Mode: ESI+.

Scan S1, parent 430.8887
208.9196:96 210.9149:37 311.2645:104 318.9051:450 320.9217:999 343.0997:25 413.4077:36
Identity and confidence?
Reads as inorganic or metal-containing ion. Confidence 0.80. Retention 35.4 min.

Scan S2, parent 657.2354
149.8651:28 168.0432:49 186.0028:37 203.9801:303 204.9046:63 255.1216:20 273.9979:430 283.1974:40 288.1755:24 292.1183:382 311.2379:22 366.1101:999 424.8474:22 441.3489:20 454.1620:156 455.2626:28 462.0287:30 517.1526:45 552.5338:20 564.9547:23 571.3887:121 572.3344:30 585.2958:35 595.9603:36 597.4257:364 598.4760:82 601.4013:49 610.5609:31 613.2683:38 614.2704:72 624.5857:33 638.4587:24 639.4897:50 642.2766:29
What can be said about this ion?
[M+H-H2O]+ of C25H42N2O19: 3'-SLN, CC(=O)NC1C(O)OC(CO)C(OC2OC(CO)C(O)C(OC3(C(=O)O)CC(O)C(NC(C)=O)C(C(O)C(O)CO)O3)C2O)C1O, or an isomer much like it. Likely class: Organooxygen compounds. A better scan would help confirm this. Confidence 0.93. Retention 35.6 min.
Possible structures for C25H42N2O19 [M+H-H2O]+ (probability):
- Adgggg, CC(=O)NC1C(O)CC(OC2C(O)C(CO)OC(OC3C(O)C(CO)OC(O)C3NC(C)=O)C2O)(C(=O)O)OC1C(O)C(O)CO 9%
- beta-Galp-(1->3)-[beta-Neup5Ac-(2->6)]-GalpNAc, CC(=O)NC1C(O)CC(OCC2OC(O)C(NC(C)=O)C(OC3OC(CO)C(O)C(O)C3O)C2O)(C(=O)O)OC1C(O)C(O)CO 8%
- 3'-SLN, CC(=O)NC1C(O)OC(CO)C(OC2OC(CO)C(O)C(OC3(C(=O)O)CC(O)C(NC(C)=O)C(C(O)C(O)CO)O3)C2O)C1O 7%
- CC(=O)NC1C(O)OC(COC2(C(=O)O)CC(O)C(NC(C)=O)C(C(O)C(O)CO)O2)C(OC2OC(CO)C(O)C(O)C2O)C1O 7%
- other 69%
Peaks:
- 292.1183 = C15H18NO5+
- 517.1526 = C17H29N2O16+ (loss of C8H12O2)

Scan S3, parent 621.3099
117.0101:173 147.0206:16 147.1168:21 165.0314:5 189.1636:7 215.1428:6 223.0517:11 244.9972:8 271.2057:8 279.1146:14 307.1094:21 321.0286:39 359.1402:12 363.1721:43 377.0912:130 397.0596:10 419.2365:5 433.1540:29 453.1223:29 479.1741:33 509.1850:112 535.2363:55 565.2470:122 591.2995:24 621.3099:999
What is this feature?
Neutral losses: CH2O to 591.2995, C4H8 to 565.2470. By mass alone: 147.1168 C11H15+. Formula candidates: C33H51O7P2+, score 0.22. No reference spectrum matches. Retention 35.7 min.

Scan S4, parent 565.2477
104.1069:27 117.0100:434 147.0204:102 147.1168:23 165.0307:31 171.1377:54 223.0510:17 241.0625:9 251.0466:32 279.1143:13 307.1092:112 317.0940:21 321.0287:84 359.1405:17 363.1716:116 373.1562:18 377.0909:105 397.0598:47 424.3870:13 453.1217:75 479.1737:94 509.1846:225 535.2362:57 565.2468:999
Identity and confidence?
Neutral losses: CH2O to 535.2362, C4H8 to 509.1846. By mass alone: 147.1168 C11H15+, 104.1069 C5H14NO+. No confident formula. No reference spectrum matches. Retention 35.7 min.

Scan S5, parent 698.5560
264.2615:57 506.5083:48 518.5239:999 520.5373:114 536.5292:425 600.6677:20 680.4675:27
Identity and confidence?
Reads as inorganic or metal-containing ion. Confidence 0.80. Retention 35.8 min.

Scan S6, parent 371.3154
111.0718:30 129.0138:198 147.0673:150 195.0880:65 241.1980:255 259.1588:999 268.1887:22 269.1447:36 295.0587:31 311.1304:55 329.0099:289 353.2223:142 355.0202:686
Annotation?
Composition C22H43O4+; not identified further. A better scan would help confirm this. Much of the strong signal is not assigned to this ion. Retention 35.9 min.

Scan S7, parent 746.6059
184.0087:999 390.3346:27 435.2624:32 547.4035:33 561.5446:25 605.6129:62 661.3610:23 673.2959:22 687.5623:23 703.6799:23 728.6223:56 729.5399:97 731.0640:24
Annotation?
Tentative composition C42H85NO7P+. A better scan would help confirm this. Retention 36.0 min.

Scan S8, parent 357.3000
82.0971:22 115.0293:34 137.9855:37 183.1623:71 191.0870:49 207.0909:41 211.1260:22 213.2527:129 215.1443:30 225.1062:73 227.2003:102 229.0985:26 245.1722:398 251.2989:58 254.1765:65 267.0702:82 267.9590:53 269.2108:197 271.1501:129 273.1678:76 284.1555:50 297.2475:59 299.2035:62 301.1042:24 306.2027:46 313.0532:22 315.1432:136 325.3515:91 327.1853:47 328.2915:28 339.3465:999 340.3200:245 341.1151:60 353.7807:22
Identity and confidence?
Tentative composition C21H41O4+. Retention 36.0 min.

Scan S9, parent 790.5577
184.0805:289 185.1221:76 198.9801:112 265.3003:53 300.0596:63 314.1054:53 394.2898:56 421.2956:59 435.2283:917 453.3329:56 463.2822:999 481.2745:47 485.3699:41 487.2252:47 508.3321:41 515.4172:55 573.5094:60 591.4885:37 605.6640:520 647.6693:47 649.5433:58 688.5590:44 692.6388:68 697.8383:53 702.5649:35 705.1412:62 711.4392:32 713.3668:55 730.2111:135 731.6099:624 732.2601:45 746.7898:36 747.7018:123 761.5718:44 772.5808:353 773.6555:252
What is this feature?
Tentative composition C42H81NO10P+. A better scan would help confirm this. Retention 36.1 min.

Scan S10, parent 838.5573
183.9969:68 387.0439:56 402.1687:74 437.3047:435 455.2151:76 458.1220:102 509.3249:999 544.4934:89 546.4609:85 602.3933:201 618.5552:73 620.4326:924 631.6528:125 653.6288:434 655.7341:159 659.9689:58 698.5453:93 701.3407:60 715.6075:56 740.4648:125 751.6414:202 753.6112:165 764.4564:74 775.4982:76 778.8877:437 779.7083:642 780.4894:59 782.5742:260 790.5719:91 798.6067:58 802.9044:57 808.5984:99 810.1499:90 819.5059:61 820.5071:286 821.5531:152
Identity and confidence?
Tentative composition C46H81NO10P+. This ion alone may not settle the call. Retention 36.2 min.

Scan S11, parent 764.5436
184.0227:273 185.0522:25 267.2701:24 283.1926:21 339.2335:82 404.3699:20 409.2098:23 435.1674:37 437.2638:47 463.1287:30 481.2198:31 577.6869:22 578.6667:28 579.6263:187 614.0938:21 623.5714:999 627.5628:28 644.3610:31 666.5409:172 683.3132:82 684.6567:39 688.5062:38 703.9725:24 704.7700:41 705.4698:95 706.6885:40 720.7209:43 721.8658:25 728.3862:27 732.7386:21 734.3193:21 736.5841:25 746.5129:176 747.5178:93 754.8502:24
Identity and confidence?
Tentative composition C40H79NO10P+. A better scan would help confirm this. Retention 36.2 min.

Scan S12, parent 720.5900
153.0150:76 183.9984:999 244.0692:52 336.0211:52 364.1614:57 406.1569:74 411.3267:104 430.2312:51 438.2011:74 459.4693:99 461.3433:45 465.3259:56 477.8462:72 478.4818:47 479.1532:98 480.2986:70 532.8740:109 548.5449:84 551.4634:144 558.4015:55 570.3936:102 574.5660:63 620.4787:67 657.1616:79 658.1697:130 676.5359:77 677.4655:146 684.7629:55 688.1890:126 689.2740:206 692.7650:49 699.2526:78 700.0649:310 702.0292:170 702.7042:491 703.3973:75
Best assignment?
Tentative composition C40H83NO7P+. A better scan would help confirm this. Retention 36.2 min.

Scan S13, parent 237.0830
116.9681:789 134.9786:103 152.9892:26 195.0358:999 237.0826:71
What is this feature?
Likely calcium adduct ion: CaC8H21O3S+. Confidence 0.93. Retention 36.3 min.

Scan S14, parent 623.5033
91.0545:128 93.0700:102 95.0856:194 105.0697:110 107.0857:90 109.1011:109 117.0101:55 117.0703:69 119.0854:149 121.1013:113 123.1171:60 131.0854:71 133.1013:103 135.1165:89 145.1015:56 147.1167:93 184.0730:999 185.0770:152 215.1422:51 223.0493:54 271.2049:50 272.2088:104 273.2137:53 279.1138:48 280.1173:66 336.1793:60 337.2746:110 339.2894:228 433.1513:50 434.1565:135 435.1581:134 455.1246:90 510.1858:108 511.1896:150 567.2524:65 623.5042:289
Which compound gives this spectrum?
By mass alone: 147.1167 C11H15+, 145.1015 C11H13+, 135.1165 C10H15+, 133.1013 C10H13+, 131.0854 C10H11+, 123.1171 C9H15+, 121.1013 C9H13+, 119.0854 C9H11+, 117.0703 C9H9+, 109.1011 C8H13+, 107.0857 C8H11+, 105.0697 C8H9+, 95.0856 C7H11+, 93.0700 C7H9+, 91.0545 C7H7+. Formula candidates: C41H67O4+, score 0.36. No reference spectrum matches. Retention 36.3 min.

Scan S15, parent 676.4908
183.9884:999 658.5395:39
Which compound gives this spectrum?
Tentative composition C36H71NO8P+. Retention 36.3 min.

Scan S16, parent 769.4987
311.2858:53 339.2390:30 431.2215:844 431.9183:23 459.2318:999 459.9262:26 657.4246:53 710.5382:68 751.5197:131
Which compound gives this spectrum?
Tentative composition C40H75NaO10P+. A better scan would help confirm this. Retention 36.4 min.

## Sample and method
Organism: Homo sapiens
Mass spectrometer: LTQ Orbitrap Velos
This injection: extract: MPLEx chloroform/methanol, organic phase (lipids); strain: Calu-3; material: cultured lung cells, lipid extract; treatment: mock infection; time: 24 h; method: lipidomics LC-MS/MS, positive mode, C18 column, LTQ Orbitrap Velos
Title: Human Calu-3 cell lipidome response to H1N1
